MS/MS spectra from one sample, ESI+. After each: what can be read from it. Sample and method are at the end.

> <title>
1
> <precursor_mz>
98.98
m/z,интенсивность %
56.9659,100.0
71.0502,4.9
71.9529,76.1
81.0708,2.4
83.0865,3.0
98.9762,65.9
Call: Likely inorganic or metal-containing ion. Estimated probability 0.80. tR 2348 s.

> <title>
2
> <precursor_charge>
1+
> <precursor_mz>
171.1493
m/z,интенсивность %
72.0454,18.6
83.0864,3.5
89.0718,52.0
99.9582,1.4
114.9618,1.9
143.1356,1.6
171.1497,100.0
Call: Fragments with one fitting formula: 89.0718 C3H9N2O+, 83.0864 C6H11+, 72.0454 C3H6NO+. tR 2349 s.

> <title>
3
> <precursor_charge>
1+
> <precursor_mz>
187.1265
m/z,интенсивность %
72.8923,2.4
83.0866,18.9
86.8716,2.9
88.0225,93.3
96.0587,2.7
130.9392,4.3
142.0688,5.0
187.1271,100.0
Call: Fragments with one fitting formula: 83.0866 C6H11+. tR 2355 s.

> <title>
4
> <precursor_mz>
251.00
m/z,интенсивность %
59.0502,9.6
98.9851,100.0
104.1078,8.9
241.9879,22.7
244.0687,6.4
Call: No annotation. tR 2356 s.

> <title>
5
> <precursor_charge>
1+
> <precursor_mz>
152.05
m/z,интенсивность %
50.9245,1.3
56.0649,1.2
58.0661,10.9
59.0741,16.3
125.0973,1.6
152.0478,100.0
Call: Fragments with one fitting formula: 58.0661 C3H8N+. tR 2357 s.

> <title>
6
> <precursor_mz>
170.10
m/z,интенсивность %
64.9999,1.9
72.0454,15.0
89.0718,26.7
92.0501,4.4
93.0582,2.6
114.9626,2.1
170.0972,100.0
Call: Unknown. tR 2361 s.

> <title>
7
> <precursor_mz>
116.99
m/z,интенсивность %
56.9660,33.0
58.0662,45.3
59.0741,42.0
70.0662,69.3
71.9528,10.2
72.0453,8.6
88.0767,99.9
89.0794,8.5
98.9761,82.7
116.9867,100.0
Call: Unassigned. tR 2363 s.

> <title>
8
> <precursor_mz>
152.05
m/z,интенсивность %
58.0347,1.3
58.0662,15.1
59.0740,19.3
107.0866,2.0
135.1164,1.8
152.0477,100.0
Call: Fragments with one fitting formula: 58.0662 C3H8N+. tR 2367 s.

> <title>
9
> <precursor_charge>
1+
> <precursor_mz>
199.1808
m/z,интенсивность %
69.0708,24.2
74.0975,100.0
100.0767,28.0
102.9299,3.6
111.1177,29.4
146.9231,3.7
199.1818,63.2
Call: Fragments with one fitting formula: 111.1177 C8H15+, 100.0767 C5H10NO+, 74.0975 C4H12N+, 69.0708 C5H9+. tR 2369 s.

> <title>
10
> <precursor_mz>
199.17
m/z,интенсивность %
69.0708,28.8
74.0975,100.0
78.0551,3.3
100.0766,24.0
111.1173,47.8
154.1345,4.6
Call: Fragments with one fitting formula: 111.1173 C8H15+, 69.0708 C5H9+. tR 2369 s.

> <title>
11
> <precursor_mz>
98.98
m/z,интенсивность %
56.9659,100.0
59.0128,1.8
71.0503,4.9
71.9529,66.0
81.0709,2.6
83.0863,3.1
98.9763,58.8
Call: Likely inorganic or metal-containing ion. Estimated probability 0.80. tR 2370 s.

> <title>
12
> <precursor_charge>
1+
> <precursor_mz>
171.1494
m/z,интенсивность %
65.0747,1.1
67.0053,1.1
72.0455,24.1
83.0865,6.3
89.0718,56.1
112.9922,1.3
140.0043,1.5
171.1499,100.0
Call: Fragments with one fitting formula: 89.0718 C3H9N2O+, 83.0865 C6H11+, 72.0455 C3H6NO+. tR 2370 s.

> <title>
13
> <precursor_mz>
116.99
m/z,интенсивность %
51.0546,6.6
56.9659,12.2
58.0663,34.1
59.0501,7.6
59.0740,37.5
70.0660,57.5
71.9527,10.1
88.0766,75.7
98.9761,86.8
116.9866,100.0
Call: Unknown. tR 2374 s.

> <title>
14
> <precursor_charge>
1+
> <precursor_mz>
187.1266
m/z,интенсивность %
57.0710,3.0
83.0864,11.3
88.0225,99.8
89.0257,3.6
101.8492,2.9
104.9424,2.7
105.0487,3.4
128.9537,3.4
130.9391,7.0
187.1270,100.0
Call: Fragments with one fitting formula: 83.0864 C6H11+. tR 2376 s.

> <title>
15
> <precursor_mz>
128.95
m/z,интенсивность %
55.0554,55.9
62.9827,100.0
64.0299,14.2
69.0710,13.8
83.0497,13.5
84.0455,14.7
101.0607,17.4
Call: Not annotated. tR 2377 s.

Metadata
Organism: Paenibacillus_sp
Instrument: Q Exactive
Preparation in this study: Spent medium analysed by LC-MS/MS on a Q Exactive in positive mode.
Method: Q Exactive, positive mode, LC-MS/MS
Strain: URHA0014
Treatment: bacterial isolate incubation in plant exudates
Material: spent medium
Project: Avena isolates exudates uptake
Repository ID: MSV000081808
